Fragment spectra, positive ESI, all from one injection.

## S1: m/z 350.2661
57.0706 | 46 "C4H9+"; 90.9773 | 99; 144.8165 | 40; 170.9561 | 46; 261.0999 | 50; 274.8693 | 48; 289.9462 | 47; 304.2591 | 797 "C18H35NNaO+ loss of CH2O2"; 305.2656 | 89; 311.1291 | 69; 311.1998 | 62; 350.2666 | 999 "C19H37NNaO3+ (precursor)"
ID: Best ion formula, uncertain: C19H37NNaO3+. Another ion of the same compound would help confirm this. Retention 7.1 min.

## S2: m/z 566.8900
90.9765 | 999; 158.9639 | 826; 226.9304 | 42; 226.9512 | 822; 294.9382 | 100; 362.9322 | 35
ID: Likely inorganic or metal-containing ion. Retention 7.2 min.

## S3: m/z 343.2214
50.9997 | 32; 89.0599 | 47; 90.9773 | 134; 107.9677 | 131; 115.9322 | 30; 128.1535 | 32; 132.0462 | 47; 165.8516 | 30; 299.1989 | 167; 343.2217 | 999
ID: Best ion formula, uncertain: C20H32NaO3+. This scan alone may not settle the call. Retention 7.2 min.

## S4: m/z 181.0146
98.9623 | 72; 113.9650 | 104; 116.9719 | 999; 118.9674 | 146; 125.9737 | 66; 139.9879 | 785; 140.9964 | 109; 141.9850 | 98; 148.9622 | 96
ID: Likely inorganic or metal-containing ion. Retention 7.2 min.

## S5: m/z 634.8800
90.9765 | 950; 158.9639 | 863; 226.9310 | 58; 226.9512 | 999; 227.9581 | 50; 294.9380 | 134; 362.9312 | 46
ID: Likely inorganic or metal-containing ion. Retention 7.2 min.

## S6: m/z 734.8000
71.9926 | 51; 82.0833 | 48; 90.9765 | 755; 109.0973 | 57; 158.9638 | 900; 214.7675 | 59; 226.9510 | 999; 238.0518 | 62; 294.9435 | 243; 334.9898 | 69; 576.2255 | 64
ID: Reads as salt cluster ion (C8H4O10Cl2F12Na6K+). Retention 7.1 min.

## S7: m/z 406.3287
90.9773 | 34; 91.9592 | 33; 135.0036 | 112; 184.8908 | 51; 201.1600 | 39; 203.0677 | 125; 339.8092 | 35; 360.3235 | 716 "C24H42NO+ loss of CH2O2"; 361.3327 | 198 "C24H43NO+•"; 389.3723 | 39; 406.3286 | 999 "C25H44NO3+ (precursor)"
ID: Tentatively 2-(hexadecylamino)-3-(4-hydroxyphenyl)propanoic acid, CCCCCCCCCCCCCCCCNC(Cc1ccc(O)cc1)C(=O)O or a related isomer (C25H43NO3, [M+H]+). This scan alone may not settle the call. Retention 7.2 min.
Chance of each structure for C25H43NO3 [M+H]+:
2-(hexadecylamino)-3-(4-hydroxyphenyl)propanoic acid, CCCCCCCCCCCCCCCCNC(Cc1ccc(O)cc1)C(=O)O (0.41)
2-amino-3-(4-hexadecoxyphenyl)propanoic acid, CCCCCCCCCCCCCCCCOc1ccc(CC(N)C(=O)O)cc1 (0.03)
none of these (0.56)

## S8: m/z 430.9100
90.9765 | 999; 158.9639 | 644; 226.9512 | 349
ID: Likely inorganic or metal-containing ion. Retention 7.2 min.

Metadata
Species: Homo sapiens
Mass spectrometer: Q Exactive
Preparation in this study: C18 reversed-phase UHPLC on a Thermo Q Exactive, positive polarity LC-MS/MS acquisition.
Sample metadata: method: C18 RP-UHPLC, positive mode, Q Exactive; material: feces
Title: ONR HumanStudy
Tags: Sleep
Repository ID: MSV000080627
